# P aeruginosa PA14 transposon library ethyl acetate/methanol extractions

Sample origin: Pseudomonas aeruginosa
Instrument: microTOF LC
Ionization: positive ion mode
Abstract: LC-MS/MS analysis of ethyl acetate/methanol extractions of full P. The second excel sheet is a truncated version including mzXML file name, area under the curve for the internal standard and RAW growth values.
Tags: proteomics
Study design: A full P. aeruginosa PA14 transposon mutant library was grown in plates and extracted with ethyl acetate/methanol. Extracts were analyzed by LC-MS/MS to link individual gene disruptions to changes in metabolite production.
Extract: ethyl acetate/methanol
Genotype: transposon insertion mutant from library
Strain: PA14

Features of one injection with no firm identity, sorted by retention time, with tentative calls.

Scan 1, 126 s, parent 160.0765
1. 160.0745   100 C10H10NO+ (precursor)
2. 117.0571   12
3. 130.0662   9 C9H8N+
4. 95.0499   7 C6H7O+
5. 115.0551   6 C9H7+
6. 116.0505   6 C8H6N+
7. 91.0526   5 C7H7+
8. 92.0569   4
9. 144.0835   4
10. 142.0676   4
Identity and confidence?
Likely formula C10H9NO ([M+H]+, ion C10H10NO+).
Structure candidates for C10H9NO [M+H]+, most likely first: quinolin-4-ylmethanol, OCc1ccnc2ccccc12 7%; Hydroxymethylquinoline, Cc1cc(O)c2ccccc2n1 4%; 1-methylisoindole-1-carbaldehyde, CC1(C=O)N=Cc2ccccc21 4%; not listed 85%

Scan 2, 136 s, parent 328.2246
1. 215.1380   100 C10H19N2O3+
2. 229.1540   77 C11H21N2O3+
3. 70.0655   22 C4H8N+
4. 183.1513   21 C10H19N2O+
5. 216.1377   16 C14H18NO+
6. 230.1540   14 C15H20NO+
7. 208.1066   11
8. 169.1275   10
9. 197.1301   8
10. 190.0293   6
What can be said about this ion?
Tentatively CCC(C)C(NC(=O)C1CCCN1C(=O)C(N)C(C)C)C(=O)O or a related isomer (C16H29N3O4, [M+H]+).
Structure candidates for C16H29N3O4 [M+H]+, most likely first: Ile-Pro-Val, CCC(C)C(N)C(=O)N1CCCC1C(=O)NC(C(=O)O)C(C)C 29%; Leu-Pro-Val, CC(C)CC(N)C(=O)N1CCCC1C(=O)NC(C(=O)O)C(C)C 10%; CCC(C)C(NC(=O)C1CCCN1C(=O)C(N)C(C)C)C(=O)O 3%; not listed 58%

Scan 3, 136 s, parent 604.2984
1. 326.1691   100
2. 261.1256   83
3. 489.2323   77 C24H33N4O7+
4. 227.1039   62
5. 233.1271   53
6. 197.1305   52
7. 244.1295   34 C10H18N3O4+
8. 441.2327   33
9. 169.1322   32
10. 360.1911   32
What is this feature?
Likely formula C29H41N5O9 ([M+H]+, ion C29H42N5O9+). This scan alone may not settle the call.
Structure candidates for C29H41N5O9 [M+H]+, most likely first: beta-casochemotide-1, CC(C)C(NC(=O)C1CCCN1C(=O)C(N)Cc1ccc(O)cc1)C(=O)NC(CCC(=O)O)C(=O)N1CCCC1C(=O)O 37%; not listed 63%

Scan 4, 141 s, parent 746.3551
1. 244.1639   100 C11H22N3O3+
2. 746.3580   52 C35H52N7O9S+ (precursor)
3. 682.3564   48
4. 217.1347   43
5. 195.0720   25
6. 475.1968   24
7. 245.1663   23
8. 226.1527   22
9. 488.2795   21
10. 129.1067   19
Best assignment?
Best ion formula, uncertain: C35H52N7O9S+. This scan alone may not settle the call.
Structure candidates for C35H51N7O9S [M+H]+, most likely first: CS(=O)CCC(NC(=O)C1CCC(=O)N1)C(=O)N1CCCC1C(=O)NC(Cc1ccccc1)C(=O)N1CCCC1C(=O)NC(CCCCN)C(=O)O (in silico) 12%; not listed 88%

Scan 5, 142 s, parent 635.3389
1. 314.1696   100
2. 217.1182   35
3. 315.1714   24
4. 360.1925   16 C19H26N3O4+
5. 70.0690   15
6. 86.0969   15 C5H12N+
7. 244.1279   14
8. 294.1807   11 C15H24N3O3+
9. 229.1548   11 C11H21N2O3+
10. 199.1083   10 C9H15N2O3+
What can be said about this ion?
Likely formula C30H46N6O9 ([M+H]+, ion C30H47N6O9+). This scan alone may not settle the call.

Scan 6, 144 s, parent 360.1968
1. 229.1544   100 C11H21N2O3+
2. 230.1573   12
3. 104.0522   11 C4H10NS+
4. 70.0662   7 C4H8N+
5. 181.1007   5
6. 183.1484   5 C10H19N2O+
7. 201.1098   3
8. 312.1908   2
9. 263.1406   2
10. 153.0999   2
Best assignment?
Best ion formula, uncertain: C16H30N3O4S+. This scan alone may not settle the call.
Structure candidates for C16H29N3O4S [M+H]+, most likely first: Met-Pro-Ile, CCC(C)C(NC(=O)C1CCCN1C(=O)C(N)CCSC)C(=O)O 17%; Met-Pro-Leu, CSCCC(N)C(=O)N1CCCC1C(=O)NC(CC(C)C)C(=O)O 5%; not listed 78%

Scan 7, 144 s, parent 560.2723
1. 245.1142   100 C10H17N2O5+
2. 169.0976   27 C8H13N2O2+
3. 141.1030   19 C7H13N2O+
4. 316.1626   13
5. 246.1164   11
6. 120.0807   10 C8H10N+
7. 392.1788   8
8. 217.1334   6 C13H17N2O+
9. 70.0648   5 C4H8N+
10. 298.1567   4
Best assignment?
[M+H]+ of C27H37N5O8; probably CC(N)C(=O)N1CCCC1C(=O)NC(Cc1ccccc1)C(=O)N1CCCC1C(=O)NC(CCC(=O)O)C(=O)O or a near isomer. Class: Polypeptides.
Structure candidates for C27H37N5O8 [M+H]+, most likely first: CC(N)C(=O)N1CCCC1C(=O)NC(Cc1ccccc1)C(=O)N1CCCC1C(=O)NC(CCC(=O)O)C(=O)O 78%; not listed 22%

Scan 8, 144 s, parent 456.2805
1. 226.1179   100 C10H16N3O3+
2. 357.2113   65 C16H29N4O5+
3. 242.1521   53
4. 263.1397   39 C14H19N2O3+
5. 198.1246   31 C9H16N3O2+
6. 340.1880   31 C16H26N3O5+
7. 243.1336   30 C11H19N2O4+
8. 197.1269   26
9. 169.1367   20
10. 227.1233   19
What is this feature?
Likely formula C21H37N5O6 ([M+H]+, ion C21H38N5O6+).
Structure candidates for C21H37N5O6 [M+H]+, most likely first: CC(C)CC(NC(=O)C(CCC(N)=O)NC(=O)C1CCCN1C(=O)C(N)C(C)C)C(=O)O (in silico) 7%; CCC(C)C(NC(=O)C(CCC(N)=O)NC(=O)C1CCCN1C(=O)C(N)C(C)C)C(=O)O (in silico) 4%; not listed 89%

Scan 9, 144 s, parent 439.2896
1. 211.1425   100
2. 183.1488   77 C10H19N2O+
3. 229.1537   48 C11H21N2O3+
4. 213.1212   46
5. 326.2080   35
6. 230.1458   11
7. 212.1451   10
8. 84.0770   9
9. 327.2099   9
10. 86.0921   9
Best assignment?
Likely formula C22H38N4O5 ([M+H]+, ion C22H39N4O5+). This scan alone may not settle the call.
Structure candidates for C22H38N4O5 [M+H]+, most likely first: CCC(C)C(N)C(=O)N1CCCC1C(=O)NC(CC(C)C)C(=O)N1CCCC1C(=O)O (in silico) 6%; CC(C)CC(N)C(=O)N1CCCC1C(=O)NC(CC(C)C)C(=O)N1CCCC1C(=O)O (in silico) 5%; CCC(C)C(NC(=O)C1CCCN1C(=O)C(N)CC(C)C)C(=O)N1CCCC1C(=O)O (in silico) 3%; not listed 86%

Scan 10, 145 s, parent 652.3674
1. 314.1723   100
2. 217.1190   28
3. 634.3588   20 C30H48N7O8+
4. 339.2043   19
5. 315.1802   14
6. 276.1724   10
7. 244.1324   10
8. 322.1761   10
9. 340.2032   9
10. 423.1865   8
Which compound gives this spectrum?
Likely formula C30H49N7O9 ([M+H]+, ion C30H50N7O9+).
Structure candidates for C30H49N7O9 [M+H]+, most likely first: CC(C)CC(NC(=O)C1CCCN1C(=O)C(N)CCC(N)=O)C(=O)N1CCCC1C(=O)N1CCCC1C(=O)NC(C(=O)O)C(C)O (in silico) 13%; not listed 87%

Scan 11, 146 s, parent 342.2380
1. 229.1535   100 C11H21N2O3+
2. 230.1539   19
3. 70.0669   12 C4H8N+
4. 86.0958   11 C5H12N+
5. 183.1505   10 C10H19N2O+
6. 271.1278   5
7. 231.1584   5
8. 142.1319   4
9. 197.1392   4
10. 130.0882   4
Annotation?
Tentatively diprotin A, CCC(C)C(N)C(=O)N1CCCC1C(=O)NC(C(=O)O)C(C)CC or a related isomer (C17H31N3O4, [M+H]+).
Structure candidates for C17H31N3O4 [M+H]+, most likely first: diprotin A, CCC(C)C(N)C(=O)N1CCCC1C(=O)NC(C(=O)O)C(C)CC 34%; Ile-Pro-Leu, CCC(C)C(N)C(=O)N1CCCC1C(=O)NC(CC(C)C)C(=O)O 3%; CCC(C)C(N)C(=O)N1CCCC1C(=O)NC(C(=O)OC)C(C)C (in silico) 3%; not listed 60%

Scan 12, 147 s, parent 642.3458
1. 226.1182   100 C10H16N3O3+
2. 472.2387   68
3. 355.1555   65
4. 198.1227   63 C9H16N3O2+
5. 455.2134   50
6. 241.0768   26
7. 473.2604   25
8. 129.0651   24 C5H9N2O2+
9. 358.1559   21 C10H24N5O9+
10. 357.1673   19
What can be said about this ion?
Best ion formula, uncertain: C28H48N7O10+. This scan alone may not settle the call.

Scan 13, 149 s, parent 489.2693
1. 233.1286   100 C13H17N2O2+
2. 261.1241   85 C14H17N2O3+
3. 183.1485   78 C10H19N2O+
4. 211.1448   63 C11H19N2O2+
5. 136.0756   48 C8H10NO+
6. 279.1361   32
7. 116.0723   21 C5H10NO2+
8. 376.1873   16
9. 184.1528   15
10. 245.1243   13 C9H17N4O4+
What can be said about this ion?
Tentatively CC(C)CC(N)C(=O)N1CCCC1C(=O)NC(Cc1ccc(O)cc1)C(=O)N1CCCC1C(=O)O or a related isomer (C25H36N4O6, [M+H]+).
Structure candidates for C25H36N4O6 [M+H]+, most likely first: CC(C)CC(N)C(=O)N1CCCC1C(=O)NC(Cc1ccc(O)cc1)C(=O)N1CCCC1C(=O)O 34%; CCC(C)C(N)C(=O)N1CCCC1C(=O)NC(Cc1ccc(O)cc1)C(=O)N1CCCC1C(=O)O (in silico) 6%; not listed 60%

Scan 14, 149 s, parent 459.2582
1. 263.1408   100
2. 360.1910   85 C19H26N3O4+
3. 197.1262   33
4. 264.1419   28
5. 229.1531   22 C11H21N2O3+
6. 361.1848   15 C18H25N4O4+
7. 362.2099   13
8. 169.1402   11
9. 217.1224   10 C14H17O2+
10. 226.1175   10 C10H16N3O3+
What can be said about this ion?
Best ion formula, uncertain: C24H35N4O5+. This scan alone may not settle the call.

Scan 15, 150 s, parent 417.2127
1. 155.0798   100 C7H11N2O2+
2. 127.0870   63 C6H11N2O+
3. 70.0670   19
4. 120.0787   17
5. 217.1391   14
6. 156.0883   13
7. 202.1052   10
8. 400.1936   9
9. 263.1342   9 C9H19N4O5+
10. 244.1708   9 C16H22NO+
Annotation?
Likely formula C21H28N4O5 ([M+H]+, ion C21H29N4O5+). Class: Polypeptides. This scan alone may not settle the call.
Structure candidates for C21H28N4O5 [M+H]+, most likely first: NCC(=O)N1CCCC1C(=O)NC(Cc1ccccc1)C(=O)N1CCCC1C(=O)O (in silico) 12%; not listed 88%

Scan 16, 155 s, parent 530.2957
1. 229.1533   100 C11H21N2O3+
2. 155.0829   79 C7H11N2O2+
3. 230.1582   25
4. 383.2253   18
5. 217.1397   17
6. 86.0935   16
7. 127.0878   15 C6H11N2O+
8. 245.1272   15
9. 302.1526   14 C16H20N3O3+
10. 397.2050   10
What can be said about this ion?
Tentatively CCC(C)C(NC(=O)C1CCCN1C(=O)CNC(=O)C1CCCN1C(=O)C(N)Cc1ccccc1)C(=O)O or a related isomer (C27H39N5O6, [M+H]+). This scan alone may not settle the call.
Structure candidates for C27H39N5O6 [M+H]+, most likely first: CCC(C)C(NC(=O)C1CCCN1C(=O)CNC(=O)C1CCCN1C(=O)C(N)Cc1ccccc1)C(=O)O 29%; CC(C)CC(NC(=O)C1CCCN1C(=O)CNC(=O)C1CCCN1C(=O)C(N)Cc1ccccc1)C(=O)O (in silico) 7%; CCC(C)C(NC(=O)C1CCCN1C(=O)C(Cc1ccccc1)NC(=O)C1CCCN1C(=O)CN)C(=O)O 3%; not listed 61%

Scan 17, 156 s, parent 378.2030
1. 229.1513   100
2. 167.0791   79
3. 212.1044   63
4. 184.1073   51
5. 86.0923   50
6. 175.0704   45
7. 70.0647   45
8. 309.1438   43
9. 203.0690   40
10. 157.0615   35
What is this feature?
Probably not a sample metabolite as such: magnesium adduct ion, MgC18H30N2O5+.

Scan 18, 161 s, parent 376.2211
1. 229.1528   100 C11H21N2O3+
2. 120.0805   32 C8H10N+
3. 217.1349   22 C13H17N2O+
4. 205.0928   19
5. 244.1624   16
6. 168.0745   12
7. 354.6679   11
8. 274.1053   10 C15H16NO4+
9. 277.1318   10 C18H17N2O+
10. 201.1322   10
Best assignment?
Best ion formula, uncertain: C20H30N3O4+.
Structure candidates for C20H29N3O4 [M+H]+, most likely first: Phe-Pro-Ile, CCC(C)C(NC(=O)C1CCCN1C(=O)C(N)Cc1ccccc1)C(=O)O 38%; CC(C)C(NC(=O)C1CCN(C(=O)C(N)Cc2ccccc2)CC1)C(=O)O 8%; not listed 54%

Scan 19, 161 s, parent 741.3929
1. 230.1116   100
2. 512.2831   47
3. 337.2278   41
4. 155.0816   34 C7H11N2O2+
5. 484.2948   31
6. 485.2915   26
7. 365.2179   24
8. 741.4009   20 C36H53N8O9+ (precursor)
9. 240.1673   16 C7H22N5O4+
10. 229.1468   14 C13H17N4+
Which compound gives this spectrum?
Best ion formula, uncertain: C36H53N8O9+.
Structure candidates for C36H52N8O9 [M+H]+, most likely first: CCC(C)C(NC(=O)C1CCCN1C(=O)CNC(=O)C1CCCN1C(=O)C(N)Cc1ccccc1)C(=O)N1CCCC1C(=O)NC(CC(N)=O)C(=O)O 38%; not listed 62%

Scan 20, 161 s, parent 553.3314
1. 326.2072   100
2. 229.1557   67 C11H21N2O3+
3. 327.2101   19
4. 439.1979   15 C18H27N6O7+
5. 230.1536   14 C15H20NO+
6. 228.1343   14 C10H18N3O3+
7. 183.1456   12
8. 440.2305   10 C23H30N5O4+
9. 325.1826   8 C10H25N6O6+
10. 181.1355   8 C10H17N2O+
Annotation?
Tentatively CCC(C)C(NC(=O)C(N)CC(N)=O)C(=O)N1CCCC1C(=O)N1CCCC1C(=O)NC(CC(C)C)C(=O)O or a related isomer (C26H44N6O7, [M+H]+). This scan alone may not settle the call.
Structure candidates for C26H44N6O7 [M+H]+, most likely first: CCC(C)C(NC(=O)C(N)CC(N)=O)C(=O)N1CCCC1C(=O)N1CCCC1C(=O)NC(CC(C)C)C(=O)O 28%; CCC(C)C(NC(=O)C1CCCN1C(=O)C1CCCN1C(=O)C(NC(=O)C(N)CC(N)=O)C(C)CC)C(=O)O (in silico) 8%; not listed 64%

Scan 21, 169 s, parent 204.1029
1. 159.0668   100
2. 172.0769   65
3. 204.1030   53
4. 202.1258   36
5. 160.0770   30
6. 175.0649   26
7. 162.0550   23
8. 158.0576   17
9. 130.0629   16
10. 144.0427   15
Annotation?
Probably not a sample metabolite as such: calcium adduct ion, CaC9H19NNa+.

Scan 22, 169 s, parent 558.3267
1. 263.1383   100 C14H19N2O3+
2. 360.1912   92
3. 361.1975   28
4. 229.1559   18
5. 264.1359   14
6. 171.1462   8
7. 166.0880   8 C9H12NO2+
8. 199.1398   7
9. 296.1555   7 C9H22N5O6+
10. 183.1488   6 C10H19N2O+
Annotation?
[M+H]+ of C29H43N5O6; probably CC(C)C(N)C(=O)NC(C(=O)N1CCCC1C(=O)N1CCCC1C(=O)NC(Cc1ccccc1)C(=O)O)C(C)C or a near isomer. This scan alone may not settle the call.
Structure candidates for C29H43N5O6 [M+H]+, most likely first: CC(C)C(N)C(=O)NC(C(=O)N1CCCC1C(=O)N1CCCC1C(=O)NC(Cc1ccccc1)C(=O)O)C(C)C 74%; not listed 26%

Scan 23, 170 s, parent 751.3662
1. 263.1373   100
2. 489.2306   81
3. 326.1685   42
4. 261.1233   37 C14H17N2O3+
5. 197.1277   28 C10H17N2O2+
6. 461.2338   26
7. 234.1233   20 C12H16N3O2+
8. 169.1348   20 C9H17N2O+
9. 233.1277   19 C13H17N2O2+
10. 209.0907   18 C10H13N2O3+
Identity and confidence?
Tentatively CC(C)C(NC(=O)C1CCCN1C(=O)C(N)Cc1ccc(O)cc1)C(=O)NC(CCC(=O)O)C(=O)N1CCCC1C(=O)NC(Cc1ccccc1)C(=O)O or a related isomer (C38H50N6O10, [M+H]+). This scan alone may not settle the call.
Structure candidates for C38H50N6O10 [M+H]+, most likely first: CC(C)C(NC(=O)C1CCCN1C(=O)C(N)Cc1ccc(O)cc1)C(=O)NC(CCC(=O)O)C(=O)N1CCCC1C(=O)NC(Cc1ccccc1)C(=O)O 58%; not listed 42%

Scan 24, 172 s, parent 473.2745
1. 229.1555   100 C11H21N2O3+
2. 217.1342   25 C13H17N2O+
3. 218.1379   13 C10H20NO4+
4. 183.1488   12 C10H19N2O+
5. 233.1685   12
6. 245.1291   10 C14H17N2O2+
7. 333.1227   10 C15H17N4O5+
8. 353.1457   10
9. 360.1998   10 C24H26NO2+
10. 259.0893   10 C17H11N2O+
Annotation?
Likely formula C25H36N4O5 ([M+H]+, ion C25H37N4O5+). This scan alone may not settle the call.
Structure candidates for C25H36N4O5 [M+H]+, most likely first: CCC(C)C(NC(=O)C1CCCN1C(=O)C(Cc1ccccc1)NC(=O)C1CCCN1)C(=O)O (in silico) 15%; CC(C)CC(NC(=O)C1CCCN1C(=O)C(Cc1ccccc1)NC(=O)C1CCCN1)C(=O)O (in silico) 3%; not listed 82%

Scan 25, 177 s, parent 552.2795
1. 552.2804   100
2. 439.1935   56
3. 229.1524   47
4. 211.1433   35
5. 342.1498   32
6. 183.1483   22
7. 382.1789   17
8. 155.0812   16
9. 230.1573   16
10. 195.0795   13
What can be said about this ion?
Tentatively CCC(C)C(NC(=O)C1CCCN1C(=O)CNC(=O)C1CCCN1C(=O)C(N)Cc1ccccc1)C(=O)O or a related isomer (C27H39N5O6, [M+Na]+). Another ion of the same compound would help confirm this.

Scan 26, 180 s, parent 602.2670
1. 217.1312   100
2. 245.1299   49
3. 229.1537   23 C11H21N2O3+
4. 167.0845   22
5. 326.2018   19
6. 136.0803   18 C5H14NOS+
7. 223.1367   16 C10H23O3S+
8. 360.1881   16
9. 230.1511   15 C10H20N3O3+
10. 277.1677   15
Identity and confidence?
Likely formula C29H39N5O7S ([M+H]+, ion C29H40N5O7S+). This scan alone may not settle the call.
Structure candidates for C29H39N5O7S [M+H]+, most likely first: CSCCC(NC(=O)C1CCC(=O)N1)C(=O)N1CCCC1C(=O)NC(Cc1ccccc1)C(=O)N1CCCC1C(=O)O (in silico) 18%; not listed 82%

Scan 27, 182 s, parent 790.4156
1. 383.2270   100
2. 229.1543   61 C11H21N2O3+
3. 790.4136   25 C41H56N7O9+ (precursor)
4. 286.1731   24
5. 261.1230   21 C14H17N2O3+
6. 155.0794   12
7. 245.1302   12
8. 384.2355   12
9. 390.1825   12
10. 505.2364   11
What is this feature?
Tentatively CCC(C)C(NC(=O)C1CCCN1C(=O)CNC(=O)C1CCCN1C(=O)C(Cc1ccccc1)NC(=O)C1CCCN1C(=O)C(N)Cc1ccc(O)cc1)C(=O)O or a related isomer (C41H55N7O9, [M+H]+).
Structure candidates for C41H55N7O9 [M+H]+, most likely first: CCC(C)C(NC(=O)C1CCCN1C(=O)CNC(=O)C1CCCN1C(=O)C(Cc1ccccc1)NC(=O)C1CCCN1C(=O)C(N)Cc1ccc(O)cc1)C(=O)O 67%; not listed 33%

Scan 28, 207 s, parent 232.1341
1. 159.0694   100
2. 232.1346   51 C14H18NO2+ (precursor)
3. 186.0904   35 C12H12NO+
4. 172.0776   19 C11H10NO+
5. 162.0533   17 C9H8NO2+
6. 158.0609   13 C10H8NO+
7. 175.0619   12
8. 176.0732   7
9. 120.0464   7
10. 160.0735   7
Annotation?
Tentatively 1-hydroxy-2-pentylquinolin-4-one, CCCCCc1cc(=O)c2ccccc2n1O (C14H17NO2, [M+H]+).
Structure candidates for C14H17NO2 [M+H]+, most likely first: 1-hydroxy-2-pentylquinolin-4-one, CCCCCc1cc(=O)c2ccccc2n1O 56%; not listed 44%

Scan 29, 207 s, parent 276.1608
1. 175.0627   100
2. 258.1489   43 C16H20NO2+
3. 159.0694   28
4. 274.1800   16
5. 276.1628   14
6. 186.0618   13
7. 162.0592   13
8. 146.0567   12
9. 176.0739   11
10. 158.0615   9 C10H8NO+
Identity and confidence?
Likely formula C16H21NO3 ([M+H]+, ion C16H22NO3+).

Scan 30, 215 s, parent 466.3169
1. 412.2844   100 C26H38NO3+
2. 337.2552   85
3. 319.2434   60 C24H31+
4. 209.1334   40 C16H17+
5. 213.1642   37 C16H21+
6. 199.1515   32
7. 158.0829   24 C7H12NO3+
8. 413.2923   24
9. 161.1326   22 C12H17+
10. 175.1060   20
What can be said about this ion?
Tentatively glycocholic acid, CC(CCC(=O)NCC(=O)O)C1CCC2C3C(O)CC4CC(O)CCC4(C)C3CC(O)C12C (C26H43NO6, [M+H]+).
Structure candidates for C26H43NO6 [M+H]+, most likely first: glycocholic acid, CC(CCC(=O)NCC(=O)O)C1CCC2C3C(O)CC4CC(O)CCC4(C)C3CC(O)C12C 54%; CC(CCC(=O)NCC(=O)O)C1CCC2C3(O)CCC4CC(O)CCC4(C)C3CC(O)C12C 6%; not listed 40%

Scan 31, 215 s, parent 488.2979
1. 488.2990   100 C26H43NNaO6+ (precursor)
2. 470.2870   18 C26H41NNaO5+
3. 413.2694   17
4. 338.2547   13 C16H36NO6+
5. 158.0804   13
6. 471.2788   9
7. 173.0695   8
8. 189.1404   8
9. 412.2697   8
10. 228.1444   8
Which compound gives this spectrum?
Best ion formula, uncertain: C26H43NNaO6+. This scan alone may not settle the call.

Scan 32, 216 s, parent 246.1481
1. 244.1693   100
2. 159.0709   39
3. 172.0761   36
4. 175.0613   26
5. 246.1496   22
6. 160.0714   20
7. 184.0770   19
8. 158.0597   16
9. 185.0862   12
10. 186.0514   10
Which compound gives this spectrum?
Likely formula C15H19NO2 ([M+H]+, ion C15H20NO2+). Some main peaks are unassigned, so the spectrum may be mixed.

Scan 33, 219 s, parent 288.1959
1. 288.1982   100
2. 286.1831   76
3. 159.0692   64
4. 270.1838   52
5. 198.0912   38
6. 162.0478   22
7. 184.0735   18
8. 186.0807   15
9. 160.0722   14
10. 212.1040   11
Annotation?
Composition C18H26NO2+; not identified further.

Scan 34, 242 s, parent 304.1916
1. 286.1801   100 C18H24NO2+
2. 159.0678   32
3. 287.1863   22
4. 184.0743   13
5. 212.1076   11
6. 176.0672   10
7. 160.0720   8
8. 186.0578   7
9. 175.0636   6
10. 158.0623   6
Identity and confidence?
Best ion formula, uncertain: C18H26NO3+.
